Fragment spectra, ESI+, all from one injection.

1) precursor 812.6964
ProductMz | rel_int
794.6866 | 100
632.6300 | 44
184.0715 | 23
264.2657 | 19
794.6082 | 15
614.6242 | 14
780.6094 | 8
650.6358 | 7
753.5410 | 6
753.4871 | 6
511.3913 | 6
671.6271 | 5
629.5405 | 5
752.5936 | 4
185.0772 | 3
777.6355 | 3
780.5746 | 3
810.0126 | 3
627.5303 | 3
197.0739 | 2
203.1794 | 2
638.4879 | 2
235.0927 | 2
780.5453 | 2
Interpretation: Ion formula probably C48H94NO8+. This ion alone may not settle the call. RT 505 s.
Assigned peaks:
- 614.6242: C42H80NO+
- 632.6300: C42H82NO2+
- 794.6866: C48H92NO7+ (H2O lost)

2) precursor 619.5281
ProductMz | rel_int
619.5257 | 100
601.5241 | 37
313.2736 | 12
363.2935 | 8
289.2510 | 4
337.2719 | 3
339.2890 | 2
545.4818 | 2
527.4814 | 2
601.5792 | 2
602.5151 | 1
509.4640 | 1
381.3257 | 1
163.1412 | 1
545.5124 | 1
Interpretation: Ion formula C39H71O5+; adduct and structure open. A better scan would help confirm this. RT 463 s.

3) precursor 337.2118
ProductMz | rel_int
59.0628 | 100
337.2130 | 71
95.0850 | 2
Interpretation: Ion formula probably C18H29N2O4+. RT 462 s.

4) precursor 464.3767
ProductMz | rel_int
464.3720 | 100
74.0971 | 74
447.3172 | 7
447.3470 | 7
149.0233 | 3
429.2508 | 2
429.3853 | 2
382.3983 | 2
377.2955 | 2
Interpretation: By mass alone: 74.0971 C4H12N+. Tentative formulas, best first: C25H54NO4S+ (58% of fragment height). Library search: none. RT 506 s.

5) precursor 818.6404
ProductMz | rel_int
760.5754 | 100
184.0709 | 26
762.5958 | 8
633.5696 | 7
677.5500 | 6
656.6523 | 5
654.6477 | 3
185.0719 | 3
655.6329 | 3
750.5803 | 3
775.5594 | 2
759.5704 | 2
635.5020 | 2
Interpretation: Ion formula probably C47H90NNaO6P+. This ion alone may not settle the call. RT 472 s.
Assigned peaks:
- 760.5754: C44H82NaO6P+•

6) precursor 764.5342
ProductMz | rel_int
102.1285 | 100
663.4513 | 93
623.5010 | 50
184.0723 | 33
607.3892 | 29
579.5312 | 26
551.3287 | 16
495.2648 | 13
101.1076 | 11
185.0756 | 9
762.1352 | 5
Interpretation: By mass alone: 102.1285 C6H16N+, 101.1076 C5H13N2+. No formula scored well. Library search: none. RT 456 s.

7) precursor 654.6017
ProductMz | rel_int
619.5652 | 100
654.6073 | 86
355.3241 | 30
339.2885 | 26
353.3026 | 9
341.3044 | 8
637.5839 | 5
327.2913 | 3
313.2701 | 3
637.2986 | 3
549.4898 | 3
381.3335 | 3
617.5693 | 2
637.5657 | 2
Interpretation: Neutral losses: H2O + NH3 to 619.5652. Tentative formulas, best first: C40H80NO5+ (61% of fragment height). The first would be C40H76O5 as [M+NH4]+. If C40H80NO5+: assigned ions: 619.5652 C40H75O4+, 353.3026 C22H41O3+, 341.3044 C21H41O3+, 339.2885 C21H39O3+. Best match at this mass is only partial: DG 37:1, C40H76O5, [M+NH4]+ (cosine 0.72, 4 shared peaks). RT 519 s.

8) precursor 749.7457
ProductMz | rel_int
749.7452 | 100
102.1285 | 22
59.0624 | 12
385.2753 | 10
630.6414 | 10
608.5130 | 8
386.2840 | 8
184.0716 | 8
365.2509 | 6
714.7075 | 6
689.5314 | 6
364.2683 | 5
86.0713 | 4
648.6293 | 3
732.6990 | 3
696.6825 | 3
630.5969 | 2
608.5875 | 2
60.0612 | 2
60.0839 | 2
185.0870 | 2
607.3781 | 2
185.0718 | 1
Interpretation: Neutral losses: H2O + NH3 to 714.7075. By mass alone: 102.1285 C6H16N+. No formula scored well. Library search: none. RT 510 s.

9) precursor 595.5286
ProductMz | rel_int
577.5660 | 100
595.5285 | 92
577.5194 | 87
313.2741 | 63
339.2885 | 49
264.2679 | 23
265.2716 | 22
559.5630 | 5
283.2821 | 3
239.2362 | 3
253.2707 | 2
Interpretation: Ion formula C37H71O5+; adduct and structure open. Class: Glycerolipids. RT 478 s.
Assigned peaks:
- 313.2741: C19H37O3+
- 339.2885: C21H39O3+
- 577.5194: C37H69O4+ (H2O lost)
- 595.5285: precursor

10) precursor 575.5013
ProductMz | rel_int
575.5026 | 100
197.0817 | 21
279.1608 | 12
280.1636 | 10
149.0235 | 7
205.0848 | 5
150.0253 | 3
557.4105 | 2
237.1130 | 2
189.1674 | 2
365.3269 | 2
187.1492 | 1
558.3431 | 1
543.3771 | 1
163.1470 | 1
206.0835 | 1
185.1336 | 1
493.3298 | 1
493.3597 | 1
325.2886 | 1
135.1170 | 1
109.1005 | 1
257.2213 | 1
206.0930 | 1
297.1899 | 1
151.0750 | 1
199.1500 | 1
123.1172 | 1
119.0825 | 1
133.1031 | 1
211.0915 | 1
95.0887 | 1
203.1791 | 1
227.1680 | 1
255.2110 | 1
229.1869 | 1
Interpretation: By mass alone: 163.1470 C12H19+, 135.1170 C10H15+, 109.1005 C8H13+. No formula scored well. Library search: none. RT 565 s.

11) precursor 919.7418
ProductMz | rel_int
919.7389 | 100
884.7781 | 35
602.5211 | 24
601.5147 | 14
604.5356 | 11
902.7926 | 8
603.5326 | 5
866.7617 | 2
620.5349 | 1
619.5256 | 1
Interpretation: Ion formula probably C57H100NaO7+. This ion alone may not settle the call. RT 564 s.

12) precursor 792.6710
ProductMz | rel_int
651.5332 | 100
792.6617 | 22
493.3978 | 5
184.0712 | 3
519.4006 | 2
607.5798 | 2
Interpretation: Ion formula probably C48H90NO7+. RT 512 s.

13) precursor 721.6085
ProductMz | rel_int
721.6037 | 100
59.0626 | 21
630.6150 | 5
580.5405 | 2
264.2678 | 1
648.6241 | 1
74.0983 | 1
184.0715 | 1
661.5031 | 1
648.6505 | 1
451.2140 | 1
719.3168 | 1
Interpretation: Ion formula probably C43H81N2O6+. This ion alone may not settle the call. RT 507 s.

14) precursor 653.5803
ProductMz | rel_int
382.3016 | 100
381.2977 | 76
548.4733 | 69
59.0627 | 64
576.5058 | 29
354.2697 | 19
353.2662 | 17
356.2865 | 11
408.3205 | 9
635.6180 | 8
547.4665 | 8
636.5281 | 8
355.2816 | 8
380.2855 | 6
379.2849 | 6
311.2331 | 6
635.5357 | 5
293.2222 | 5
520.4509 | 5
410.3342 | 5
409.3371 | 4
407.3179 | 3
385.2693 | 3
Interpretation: Ion formula probably C39H77N2O5+. This ion alone may not settle the call. RT 476 s.

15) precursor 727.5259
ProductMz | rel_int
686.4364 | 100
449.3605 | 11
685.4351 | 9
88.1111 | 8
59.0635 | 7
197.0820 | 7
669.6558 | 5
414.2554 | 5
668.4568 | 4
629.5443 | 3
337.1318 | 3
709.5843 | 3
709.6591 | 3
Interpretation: Ion formula C43H76KO6+; adduct and structure open. This ion alone may not settle the call. RT 518 s.

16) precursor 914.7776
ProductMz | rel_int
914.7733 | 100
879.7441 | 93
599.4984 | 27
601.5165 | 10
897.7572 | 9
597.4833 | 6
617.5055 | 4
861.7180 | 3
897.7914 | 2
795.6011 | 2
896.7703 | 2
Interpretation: No formula scored well. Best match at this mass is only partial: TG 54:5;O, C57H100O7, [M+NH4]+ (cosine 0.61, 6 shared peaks). RT 536 s.

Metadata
Organism: Mus musculus
Material: tibialis anterior skeletal muscle
Method: positive mode
Health: muscular dystrophy model
Genotype: mdx/mTR mutant
Data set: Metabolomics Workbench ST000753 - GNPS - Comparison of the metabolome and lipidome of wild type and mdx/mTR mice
